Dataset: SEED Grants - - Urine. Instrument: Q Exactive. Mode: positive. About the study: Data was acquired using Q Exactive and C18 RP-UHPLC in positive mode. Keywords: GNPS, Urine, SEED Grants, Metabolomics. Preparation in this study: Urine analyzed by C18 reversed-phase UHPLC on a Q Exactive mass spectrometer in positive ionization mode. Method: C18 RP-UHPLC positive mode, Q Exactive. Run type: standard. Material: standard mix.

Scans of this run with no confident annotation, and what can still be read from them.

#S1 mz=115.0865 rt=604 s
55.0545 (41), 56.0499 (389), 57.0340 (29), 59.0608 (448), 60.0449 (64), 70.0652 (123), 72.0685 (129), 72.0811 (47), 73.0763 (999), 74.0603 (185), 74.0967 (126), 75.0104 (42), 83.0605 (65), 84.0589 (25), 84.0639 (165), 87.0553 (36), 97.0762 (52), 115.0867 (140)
C5H11N2O+; most likely C5H10N2O as [M+H]+. No structure assigned.
Peak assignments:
115.0867 = C5H11N2O+ precursor
97.0762 = C5H9N2+ (loss of H2O)
83.0605 = C4H7N2+ (loss of CH4O)
74.0603 = C3H8NO+ (loss of C2H3N)
73.0763 = C3H9N2+ (loss of C2H2O)
72.0811 = C4H10N+ (loss of HNCO)
70.0652 = C4H8N+ (loss of CH3NO)
60.0449 = C2H6NO+ (loss of C3H5N)
59.0608 = C2H7N2+ (loss of C3H4O)
56.0499 = C3H6N+ (loss of C2H5NO)
55.0545 = C4H7+ (loss of CH4N2O)

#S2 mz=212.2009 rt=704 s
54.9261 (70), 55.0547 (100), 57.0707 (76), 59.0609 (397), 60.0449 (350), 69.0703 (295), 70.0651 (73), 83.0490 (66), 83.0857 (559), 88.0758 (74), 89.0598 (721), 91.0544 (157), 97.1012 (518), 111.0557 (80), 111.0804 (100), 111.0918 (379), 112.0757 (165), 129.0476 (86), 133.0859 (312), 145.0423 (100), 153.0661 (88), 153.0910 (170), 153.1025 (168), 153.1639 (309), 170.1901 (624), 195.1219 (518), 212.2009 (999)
The ion is C13H26NO+.
Ranked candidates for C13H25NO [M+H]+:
N-Ethyl-4-menthane-3-carboxamide, CCNC(=O)C1CC(C)CCC1C(C)C: 25%
not listed: 75%
Peak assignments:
212.2009 = C13H26NO+ precursor
170.1901 = C11H24N+ (loss of C2H2O)
153.1639 = C11H21+ (loss of C2H5NO)
112.0757 = C6H10NO+ (loss of C7H16)
111.0804 = C7H11O+ (loss of C6H15N)
97.1012 = C7H13+ (loss of C6H13NO)
91.0544 = C7H7+ (loss of C6H19NO)
88.0758 = C4H10NO+ (loss of C9H16)
83.0857 = C6H11+ (loss of C7H15NO)
83.0490 = C5H7O+ (loss of C8H19N)
70.0651 = C4H8N+ (loss of C9H18O)
69.0703 = C5H9+ (loss of C8H17NO)
60.0449 = C2H6NO+ (loss of C11H20)
57.0707 = C4H9+ (loss of C9H17NO)
55.0547 = C4H7+ (loss of C9H19NO)

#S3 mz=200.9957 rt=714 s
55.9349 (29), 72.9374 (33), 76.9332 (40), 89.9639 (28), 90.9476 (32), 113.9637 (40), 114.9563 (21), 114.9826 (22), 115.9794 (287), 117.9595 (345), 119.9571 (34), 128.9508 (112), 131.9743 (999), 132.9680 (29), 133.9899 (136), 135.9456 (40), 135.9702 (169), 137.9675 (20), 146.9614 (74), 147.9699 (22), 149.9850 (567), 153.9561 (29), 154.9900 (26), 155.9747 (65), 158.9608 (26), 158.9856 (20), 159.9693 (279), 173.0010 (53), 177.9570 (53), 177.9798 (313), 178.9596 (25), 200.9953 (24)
Reads as inorganic or metal-containing ion.

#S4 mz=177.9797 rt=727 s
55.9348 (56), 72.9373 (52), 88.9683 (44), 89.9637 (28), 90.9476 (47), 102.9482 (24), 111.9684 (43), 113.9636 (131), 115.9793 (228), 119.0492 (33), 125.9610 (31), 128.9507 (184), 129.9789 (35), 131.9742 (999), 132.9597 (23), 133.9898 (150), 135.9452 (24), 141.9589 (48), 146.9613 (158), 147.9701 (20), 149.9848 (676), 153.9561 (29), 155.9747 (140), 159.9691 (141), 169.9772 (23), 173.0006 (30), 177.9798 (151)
Reads as inorganic or metal-containing ion.

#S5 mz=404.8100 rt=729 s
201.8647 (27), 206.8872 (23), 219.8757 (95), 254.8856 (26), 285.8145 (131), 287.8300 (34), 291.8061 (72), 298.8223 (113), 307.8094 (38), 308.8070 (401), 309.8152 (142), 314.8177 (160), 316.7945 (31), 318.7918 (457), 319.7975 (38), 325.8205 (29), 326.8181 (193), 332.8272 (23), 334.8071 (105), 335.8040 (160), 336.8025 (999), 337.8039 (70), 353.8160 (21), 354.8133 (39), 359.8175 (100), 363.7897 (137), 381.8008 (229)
Reads as inorganic or metal-containing ion.

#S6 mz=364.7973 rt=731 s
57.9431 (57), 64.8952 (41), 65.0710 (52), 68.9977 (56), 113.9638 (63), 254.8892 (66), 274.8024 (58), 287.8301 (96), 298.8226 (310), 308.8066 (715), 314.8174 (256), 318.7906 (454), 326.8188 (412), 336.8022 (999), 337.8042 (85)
Reads as inorganic or metal-containing ion.

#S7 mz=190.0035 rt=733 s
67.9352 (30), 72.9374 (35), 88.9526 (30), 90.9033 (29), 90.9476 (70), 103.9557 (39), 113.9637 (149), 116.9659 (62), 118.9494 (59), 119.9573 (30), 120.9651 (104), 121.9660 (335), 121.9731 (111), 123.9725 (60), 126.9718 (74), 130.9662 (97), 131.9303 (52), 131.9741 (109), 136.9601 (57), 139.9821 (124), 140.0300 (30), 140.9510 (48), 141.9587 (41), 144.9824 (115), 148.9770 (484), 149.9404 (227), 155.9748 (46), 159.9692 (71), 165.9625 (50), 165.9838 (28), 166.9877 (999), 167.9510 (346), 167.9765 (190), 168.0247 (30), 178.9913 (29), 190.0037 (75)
Reads as inorganic or metal-containing ion.

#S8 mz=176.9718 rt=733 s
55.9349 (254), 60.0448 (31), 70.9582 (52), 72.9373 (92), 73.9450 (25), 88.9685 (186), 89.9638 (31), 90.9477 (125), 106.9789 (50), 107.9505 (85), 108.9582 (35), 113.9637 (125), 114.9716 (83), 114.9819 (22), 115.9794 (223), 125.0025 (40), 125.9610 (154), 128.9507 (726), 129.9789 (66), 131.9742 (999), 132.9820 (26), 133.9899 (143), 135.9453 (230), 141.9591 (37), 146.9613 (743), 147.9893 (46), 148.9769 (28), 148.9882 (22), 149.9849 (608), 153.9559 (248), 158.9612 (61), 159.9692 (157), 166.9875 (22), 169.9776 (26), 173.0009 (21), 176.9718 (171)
Reads as inorganic or metal-containing ion.
